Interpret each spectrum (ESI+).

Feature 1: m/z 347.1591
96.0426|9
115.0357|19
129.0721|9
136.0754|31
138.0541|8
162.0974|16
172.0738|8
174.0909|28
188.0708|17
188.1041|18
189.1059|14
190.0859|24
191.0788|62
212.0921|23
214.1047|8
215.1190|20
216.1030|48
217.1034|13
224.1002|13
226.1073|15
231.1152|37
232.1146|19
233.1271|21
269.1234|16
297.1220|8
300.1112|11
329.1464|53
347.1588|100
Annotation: Composition C18H23N2O5+; not identified further. This scan alone may not settle the call. Retention time: 234 s.

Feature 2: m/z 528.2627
85.0643|9 [C5H9O+]
89.0584|22
110.0712|10
131.0715|11
133.0868|18
144.0761|13
155.0944|11
166.0936|16
177.1101|14
185.1302|12
188.1033|21
199.1473|12 [C15H19+]
210.1153|18 [C8H20NO3S+]
211.1452|11
219.1184|12 [C14H19S+]
221.1370|20 [C10H21O5+]
232.1342|10 [C14H18NO2+]
319.2395|13 [C24H31+]
337.2513|32 [C24H33O+ loss of C2H9NO7S]
412.2822|100 [C23H40O6+•]
413.2843|19
414.2867|14
510.2482|18 [C26H40NO7S+ loss of H2O]
511.2440|12
520.9695|11
525.2943|11
525.9612|16
526.2815|22
Annotation: Best ion formula, uncertain: C26H42NO8S+. Likely class: Steroids and steroid derivatives. (p = 0.58). Retention time: 235 s.
Chance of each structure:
- 0.05 CC(CCC(=O)NCC(=O)O)C1CCC2C3C(OS(=O)(=O)O)CC4CC(O)CCC4(C)C3CC(O)C12C as [M+H-H2O]+
- 0.04 CC(CCC(=O)NCC(=O)O)C1CCC2C3C(O)C=C4CC(OS(=O)(=O)O)CCC4(C)C3CCC12C as [M+H]+
- 0.04 CC(CCC(=O)NCC(=O)O)C1CCC2C3C(O)CC4CC(OS(=O)(=O)O)CCC4(C)C3C=CC12C as [M+H]+ (in silico)
- 0.87 none of these

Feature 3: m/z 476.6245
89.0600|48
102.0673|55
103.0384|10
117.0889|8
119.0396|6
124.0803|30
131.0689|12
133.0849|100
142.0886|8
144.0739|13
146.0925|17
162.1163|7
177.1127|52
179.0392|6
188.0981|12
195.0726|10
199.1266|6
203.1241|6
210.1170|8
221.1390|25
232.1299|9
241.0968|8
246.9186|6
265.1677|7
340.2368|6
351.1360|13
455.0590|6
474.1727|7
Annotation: Low-mass fragments fit 103.0384 C4H7O3+, 89.0600 C4H9O2+. Possible markers: 89.0600 (polyethylene glycol unit). Formula: undetermined. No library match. Retention time: 234 s.

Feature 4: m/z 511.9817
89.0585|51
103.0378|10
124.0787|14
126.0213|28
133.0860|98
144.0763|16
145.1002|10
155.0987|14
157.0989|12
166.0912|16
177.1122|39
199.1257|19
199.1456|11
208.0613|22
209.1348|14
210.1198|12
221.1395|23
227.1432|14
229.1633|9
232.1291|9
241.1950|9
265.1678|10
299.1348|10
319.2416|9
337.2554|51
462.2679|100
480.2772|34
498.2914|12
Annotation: Low-mass fragments fit 145.1002 C11H13+, 133.0860 C6H13O3+, 103.0378 C4H7O3+, 89.0585 C4H9O2+. Possible markers: 133.0860 (polyethylene glycol unit), 89.0585 (polyethylene glycol unit). Formula: undetermined. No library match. Retention time: 236 s.

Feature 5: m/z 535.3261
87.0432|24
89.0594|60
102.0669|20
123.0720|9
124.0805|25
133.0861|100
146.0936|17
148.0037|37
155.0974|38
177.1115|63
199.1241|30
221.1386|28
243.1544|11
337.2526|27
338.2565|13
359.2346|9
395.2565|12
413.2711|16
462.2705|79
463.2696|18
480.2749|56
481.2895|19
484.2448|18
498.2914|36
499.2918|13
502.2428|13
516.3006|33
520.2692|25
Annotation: Low-mass fragments fit 133.0861 C6H13O3+, 89.0594 C4H9O2+, 87.0432 C4H7O2+. Possible markers: 133.0861 (polyethylene glycol unit), 89.0594 (polyethylene glycol unit). Formula: undetermined. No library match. Retention time: 238 s.

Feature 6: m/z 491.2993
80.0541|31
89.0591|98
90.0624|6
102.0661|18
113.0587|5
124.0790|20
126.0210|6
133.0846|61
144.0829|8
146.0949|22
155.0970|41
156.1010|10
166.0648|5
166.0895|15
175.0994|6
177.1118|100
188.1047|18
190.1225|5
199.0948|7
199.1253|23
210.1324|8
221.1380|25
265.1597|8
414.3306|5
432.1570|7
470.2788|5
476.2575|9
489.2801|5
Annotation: Best ion formula, uncertain: C28H43O7+. Another ion of the same compound would help confirm this. Retention time: 234 s.

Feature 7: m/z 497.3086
89.0588|100
90.0661|10
102.0683|13
117.0890|18
124.0796|16
126.0208|17
133.0860|71
144.0751|9
155.0918|9
157.0989|10
165.0828|8
166.0761|9
177.1104|66
178.1145|13
188.1023|10
189.0373|9
209.1222|8
221.1362|8
232.1247|15 [C18H16+•]
255.1092|9
265.1631|15 [C12H25O6+]
285.1294|9
287.1606|9
303.1338|11
335.2381|17 [C24H31O+ loss of C3H14O7]
460.2532|18
462.2629|12
476.2455|14
Annotation: Best ion formula, uncertain: C27H45O8+. This scan alone may not settle the call. (p = 0.77). Retention time: 235 s.

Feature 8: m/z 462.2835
76.0372|15
122.0694|40
123.0741|12
126.0210|12
136.0761|10 [C8H10NO+]
169.0964|11
185.1314|13 [C14H17+]
195.1110|13
199.1441|10
209.1323|100 [C16H17+]
225.1046|18
227.1408|27
253.1682|12 [C14H23NO3+•]
268.0968|9
268.1803|9
271.1435|24
273.1216|10
282.1101|9
283.1140|12
299.1391|40
315.2038|11
333.2211|57 [C24H29O+ loss of C2H11NO5]
334.2311|15
351.2321|57 [C24H31O2+ loss of C2H9NO4]
426.2657|90 [C26H36NO4+ loss of 2 H2O]
427.2669|26
444.2742|41 [C26H38NO5+ loss of H2O]
457.1829|9
Annotation: Best ion formula, uncertain: C26H40NO6+. (p = 0.83). Retention time: 238 s.

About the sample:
Source: Homo sapiens
Acquired on: maXis impact HD
Method: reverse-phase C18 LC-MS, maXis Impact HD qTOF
Material: stool (fecal swab)
Extract: 90% ethanol-water
Data set: American Gut Phase 1 - Metabolomics
Accession: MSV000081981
